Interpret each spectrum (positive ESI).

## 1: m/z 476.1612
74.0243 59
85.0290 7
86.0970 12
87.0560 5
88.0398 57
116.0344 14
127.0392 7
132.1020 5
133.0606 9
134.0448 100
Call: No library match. No confident formula. Low-mass fragments fit 127.0392 C6H7O3+, 116.0344 C4H6NO3+, 88.0398 C3H6NO2+, 86.0970 C5H12N+, 85.0290 C4H5O2+, 74.0243 C2H4NO2+. Energy setting: 27.5.

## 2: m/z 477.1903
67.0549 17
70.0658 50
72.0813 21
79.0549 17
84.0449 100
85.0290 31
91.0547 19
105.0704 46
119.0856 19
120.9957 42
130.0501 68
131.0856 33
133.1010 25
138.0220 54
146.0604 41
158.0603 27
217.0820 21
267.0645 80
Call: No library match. Tentative formulas, best first: C20H33N2O9S+, score 0.49. Low-mass fragments fit 133.1010 C10H13+, 131.0856 C10H11+, 130.0501 C5H8NO3+, 119.0856 C9H11+, 105.0704 C8H9+, 91.0547 C7H7+, 85.0290 C4H5O2+, 84.0449 C4H6NO+, 72.0813 C4H10N+. Energy setting: 27.5.

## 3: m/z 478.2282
67.0550 46 C5H7+
69.0340 53 C4H5O+
81.0338 55 C5H5O+
85.0291 95 C4H5O2+
91.0549 40 C7H7+
95.0861 65 C7H11+
97.0646 38 C6H9O+
105.0188 51 C3H5O4+
127.0389 44 C6H7O3+
133.8236 39
135.1168 100 C10H15+
159.1176 57 C12H15+
177.1277 49 C12H17O+
195.1379 80 C12H19O2+
246.0550 47
263.1223 42
409.3689 50
447.4302 49
Call: Tentative composition C21H36NO11+. Confidence 0.80. Energy setting: 27.5.

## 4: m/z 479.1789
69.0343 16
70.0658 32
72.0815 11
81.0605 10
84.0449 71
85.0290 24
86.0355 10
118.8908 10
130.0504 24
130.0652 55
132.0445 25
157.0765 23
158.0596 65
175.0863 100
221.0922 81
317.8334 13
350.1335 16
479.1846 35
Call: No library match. No confident formula. Low-mass fragments fit 157.0765 C10H9N2+, 130.0652 C9H8N+, 130.0504 C5H8NO3+, 85.0290 C4H5O2+, 84.0449 C4H6NO+, 72.0815 C4H10N+. Energy setting: 27.5.

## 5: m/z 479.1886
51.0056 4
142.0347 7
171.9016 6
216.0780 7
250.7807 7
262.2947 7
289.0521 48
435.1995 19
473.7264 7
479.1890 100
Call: Tentative composition C22H32NaO10+. Energy setting: 27.5.

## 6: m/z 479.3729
55.8944 25
56.0031 19
57.0706 100 C4H9+
71.0863 98 C5H11+
85.1017 62 C6H13+
89.0600 25
95.9776 24
125.0602 54 C7H9O2+
151.0443 25
153.0548 82 C8H9O3+
165.0911 36 C10H13O2+
419.3507 38
Call: Tentative composition C29H51O5+. Confidence 0.78. Energy setting: 27.5.

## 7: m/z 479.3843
53.9029 9
55.0548 11 C4H7+
60.0815 32 C3H10N+
67.0550 23 C5H7+
70.0658 95 C4H8N+
71.0499 31 C4H7O+
74.0245 15 C2H4NO2+
79.0548 11 C6H7+
81.0704 30 C6H9+
93.0702 16 C7H9+
95.0861 17 C7H11+
105.0699 12 C8H9+
116.0709 59 C5H10NO2+
420.3100 12
479.3839 100 precursor
Call: Tentative composition C28H51N2O4+. Likely class: Carboxylic acids and derivatives. Confidence 0.79. Energy setting: 27.5.

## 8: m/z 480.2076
93.0704 5 C7H9+
121.0650 100 C8H9O+
138.0913 28 C8H12NO+
139.0387 5 C7H7O3+
Call: Tentative composition C20H34NO12+. Confidence 0.77. Energy setting: 27.5.

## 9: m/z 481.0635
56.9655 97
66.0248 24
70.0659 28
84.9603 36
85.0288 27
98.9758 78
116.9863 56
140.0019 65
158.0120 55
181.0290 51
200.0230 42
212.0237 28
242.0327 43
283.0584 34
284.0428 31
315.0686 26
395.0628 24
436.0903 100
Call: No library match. No confident formula. Low-mass fragments fit 85.0288 C4H5O2+. Energy setting: 27.5.

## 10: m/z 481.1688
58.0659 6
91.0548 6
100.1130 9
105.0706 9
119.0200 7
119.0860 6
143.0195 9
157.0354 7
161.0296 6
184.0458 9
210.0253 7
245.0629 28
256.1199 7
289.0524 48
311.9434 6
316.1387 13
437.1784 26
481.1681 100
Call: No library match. No confident formula. Low-mass fragments fit 119.0860 C9H11+, 105.0706 C8H9+, 91.0548 C7H7+. Energy setting: 27.5.

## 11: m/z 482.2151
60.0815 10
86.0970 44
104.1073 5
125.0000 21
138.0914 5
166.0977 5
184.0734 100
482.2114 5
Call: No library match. Tentative formulas, best first: C25H33NNaO7+, score 0.55. The first would be C25H33NO7 as [M+Na]+. Assuming C25H33NNaO7+: main product ions: 184.0734 C10H11NNaO+, 138.0914 C8H12NO+, 104.1073 C5H14NO+, 86.0970 C5H12N+, 60.0815 C3H10N+. Energy setting: 27.5.

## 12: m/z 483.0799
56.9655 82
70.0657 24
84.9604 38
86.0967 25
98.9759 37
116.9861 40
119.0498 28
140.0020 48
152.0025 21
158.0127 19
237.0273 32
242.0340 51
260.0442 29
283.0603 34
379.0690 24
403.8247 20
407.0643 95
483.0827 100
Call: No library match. No confident formula. Low-mass fragments fit 86.0967 C5H12N+, 70.0657 C4H8N+. Energy setting: 27.5.

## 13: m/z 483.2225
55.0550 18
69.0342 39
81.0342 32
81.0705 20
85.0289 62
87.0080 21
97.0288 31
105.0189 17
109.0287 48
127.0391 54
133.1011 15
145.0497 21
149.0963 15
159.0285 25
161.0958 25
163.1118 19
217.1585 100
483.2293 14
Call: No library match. No confident formula. Low-mass fragments fit 163.1118 C11H15O+, 149.0963 C10H13O+, 145.0497 C6H9O4+, 133.1011 C10H13+, 127.0391 C6H7O3+, 109.0287 C6H5O2+, 105.0189 C3H5O4+, 97.0288 C5H5O2+, 87.0080 C3H3O3+, 85.0289 C4H5O2+, 81.0705 C6H9+, 81.0342 C5H5O+, 69.0342 C4H5O+. Energy setting: 27.5.

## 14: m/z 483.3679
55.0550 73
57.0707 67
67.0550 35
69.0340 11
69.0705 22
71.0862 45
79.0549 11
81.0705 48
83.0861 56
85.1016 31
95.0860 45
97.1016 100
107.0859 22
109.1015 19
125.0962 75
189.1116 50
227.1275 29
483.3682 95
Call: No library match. No confident formula. Low-mass fragments fit 125.0962 C8H13O+, 109.1015 C8H13+, 107.0859 C8H11+, 97.1016 C7H13+, 95.0860 C7H11+, 85.1016 C6H13+, 83.0861 C6H11+, 81.0705 C6H9+, 79.0549 C6H7+, 69.0705 C5H9+, 69.0340 C4H5O+. Energy setting: 27.5.

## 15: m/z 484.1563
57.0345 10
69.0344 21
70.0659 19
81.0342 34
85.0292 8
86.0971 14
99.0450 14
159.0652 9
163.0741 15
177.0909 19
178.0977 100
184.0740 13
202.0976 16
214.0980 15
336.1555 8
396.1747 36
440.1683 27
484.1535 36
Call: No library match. No confident formula. Neutral losses: CO2 to 440.1683. Low-mass fragments fit 86.0971 C5H12N+. Energy setting: 27.5.

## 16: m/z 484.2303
60.0815 8 C3H10N+
70.0658 6 C4H8N+
86.0970 42 C5H12N+
104.1072 6 C5H14NO+
124.9999 22 C2H6O4P+
178.0977 7
184.0733 100 C5H15NO4P+
440.1653 5
484.2259 5 precursor
Call: Ion C20H39NO10P+, likely [M+H]+ of C20H38NO10P; structure open. Likely class: Glycerophospholipids. Confidence 0.93. Energy setting: 27.5.
Possible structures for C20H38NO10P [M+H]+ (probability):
CCCCCC(=O)OCC(COP(=O)([O-])OCC[N+](C)(C)C)OC(=O)CCCCC(=O)O (in silico) (0.04)
CCCCCCC(=O)OCC(COP(=O)([O-])OCC[N+](C)(C)C)OC(=O)CCCC(=O)O (in silico) (0.04)
CCCCCC(=O)OC(COC(=O)CCCCC(=O)O)COP(=O)([O-])OCC[N+](C)(C)C (in silico) (0.03)
something else (0.89)

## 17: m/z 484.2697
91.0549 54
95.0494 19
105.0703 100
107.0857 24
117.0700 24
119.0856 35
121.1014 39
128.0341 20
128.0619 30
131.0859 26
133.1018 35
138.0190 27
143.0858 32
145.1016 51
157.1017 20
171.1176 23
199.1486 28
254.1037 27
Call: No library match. Tentative formulas, best first: C28H38NO6+, score 0.71. Assuming C28H38NO6+: main product ions: 254.1037 C12H16NO5+, 199.1486 C15H19+, 171.1176 C13H15+, 157.1017 C12H13+, 145.1016 C11H13+, 143.0858 C11H11+, 138.0190 C6H4NO3+, 133.1018 C10H13+, 131.0859 C10H11+, 128.0341 C5H6NO3+, 121.1014 C9H13+, 119.0856 C9H11+, 117.0700 C9H9+, 107.0857 C8H11+, 105.0703 C8H9+, 95.0494 C6H7O+, 91.0549 C7H7+. Energy setting: 27.5.

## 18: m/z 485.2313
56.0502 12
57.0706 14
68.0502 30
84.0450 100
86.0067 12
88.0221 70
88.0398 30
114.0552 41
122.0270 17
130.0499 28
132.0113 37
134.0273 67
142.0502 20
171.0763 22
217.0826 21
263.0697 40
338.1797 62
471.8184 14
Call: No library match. Tentative formulas, best first: C23H37N2O7S+, score 0.49. Low-mass fragments fit 171.0763 C7H11N2O3+, 142.0502 C6H8NO3+, 130.0499 C5H8NO3+, 114.0552 C5H8NO2+, 88.0398 C3H6NO2+, 84.0450 C4H6NO+. Energy setting: 27.5.

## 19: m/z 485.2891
55.0551 7 C4H7+
57.0343 9 C3H5O+
57.0707 43 C4H9+
67.0550 16 C5H7+
69.0706 6 C5H9+
71.0863 30 C5H11+
81.0707 9 C6H9+
83.0861 8 C6H11+
85.1018 14 C6H13+
92.9863 6
95.0860 15 C7H11+
97.1014 7 C7H13+
98.9847 27 H4O4P+
109.1017 8 C8H13+
155.0104 13 C3H8O5P+
185.1031 6
313.2735 100 C19H37O3+ (loss of C3H9O6P)
449.2660 7 C22H42O7P+ (loss of 2 H2O)
Call: Tentatively the lipid LPG 16:0 (C22H45O9P, [M+H]+). Confidence 0.67. Energy setting: 27.5.

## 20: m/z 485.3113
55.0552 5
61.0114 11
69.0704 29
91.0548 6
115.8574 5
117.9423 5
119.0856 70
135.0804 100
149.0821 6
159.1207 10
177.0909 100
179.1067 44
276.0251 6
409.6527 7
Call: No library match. Tentative formulas, best first: C26H45O8+, score 0.75. The first would be C26H44O8 as [M+H]+. Assuming C26H45O8+: peaks explained: 179.1067 C11H15O2+, 177.0909 C11H13O2+, 149.0821 C6H13O4+, 135.0804 C9H11O+, 119.0856 C9H11+, 91.0548 C7H7+, 69.0704 C5H9+, 55.0552 C4H7+. Energy setting: 27.5.

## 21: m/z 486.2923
70.0658 100 C4H8N+
72.0816 5 C4H10N+
86.0970 20 C5H12N+
127.0872 5 C6H11N2O+
155.0815 8 C7H11N2O2+
260.1240 39 C10H18N3O5+
Call: Tentative composition C22H40N5O7+. Confidence 0.74. Energy setting: 27.5.

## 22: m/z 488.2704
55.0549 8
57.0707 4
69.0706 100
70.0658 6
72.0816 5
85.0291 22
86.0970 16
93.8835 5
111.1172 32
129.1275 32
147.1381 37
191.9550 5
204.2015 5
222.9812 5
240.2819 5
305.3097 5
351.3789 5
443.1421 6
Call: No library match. No confident formula. Low-mass fragments fit 147.1381 C8H19O2+, 129.1275 C8H17O+, 111.1172 C8H15+, 86.0970 C5H12N+, 85.0291 C4H5O2+, 70.0658 C4H8N+. Energy setting: 27.5.

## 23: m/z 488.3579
57.0707 94 C4H9+ (*C(C)(C)C)
87.0446 8 C4H7O2+
89.0602 100
91.0547 14 C7H7+
93.0704 18 C7H9+
95.0496 10 C6H7O+
121.0650 60 C8H9O+
130.0867 20
133.0859 50
147.0805 18 C10H11O+
165.0909 28 C10H13O2+
177.1128 12
209.1175 10 C12H17O3+
233.1905 16 C16H25O+ (*CCOc1ccc(C(C)(C)CC(C)(C)C)cc1)
271.1560 8
277.2151 25
359.2063 60 C18H31O7+ (*c1ccc(OCCOCCOCCOCCOCCOCCO)cc1)
471.3334 21 C26H47O7+ (loss of NH3)
Call: Likely CC(C)(C)CC(C)(C)c1ccc(OCCOCCOCCOCCOCCOCCO)cc1 (C26H46O7, [M+NH4]+). Confidence 0.77. Energy setting: 27.5.
Possible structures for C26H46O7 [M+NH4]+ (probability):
CC(C)(C)CC(C)(C)c1ccc(OCCOCCOCCOCCOCCOCCO)cc1 (0.77)
something else (0.23)

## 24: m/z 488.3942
55.0549 4 C4H7+
57.0341 7 C3H5O+
57.0707 25 C4H9+
67.0550 18 C5H7+
71.0862 13 C5H11+
81.0705 5 C6H9+
85.1017 5 C6H13+
93.0701 6 C7H9+
95.0860 100 C7H11+
123.0811 4 C8H11O+
159.1018 16 C8H15O3+
215.1279 41 C11H19O4+
313.2733 42
339.9978 4
416.2018 4
419.1712 5
453.3582 20 C27H49O5+ (loss of H2O + NH3)
Call: Tentative composition C27H54NO6+. Energy setting: 27.5.

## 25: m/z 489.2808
60.0452 83 C2H6NO+
69.0708 33 C5H9+
81.0706 38 C6H9+
84.0452 100 C4H6NO+
100.9531 32
102.0562 34
130.0497 35 C5H8NO3+
131.0667 32
296.2234 49 C17H30NO3+ (loss of C6H11NO6)
405.9808 43
443.1525 39
Call: Tentative composition C23H41N2O9+. Confidence 0.51. Energy setting: 27.5.

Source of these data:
Study organism: Physcomitrium patens
Mass spectrometer: Q Exactive
Data set: Reference metabolome of Physcomitrium patens, several tissues, redundant spectra removed
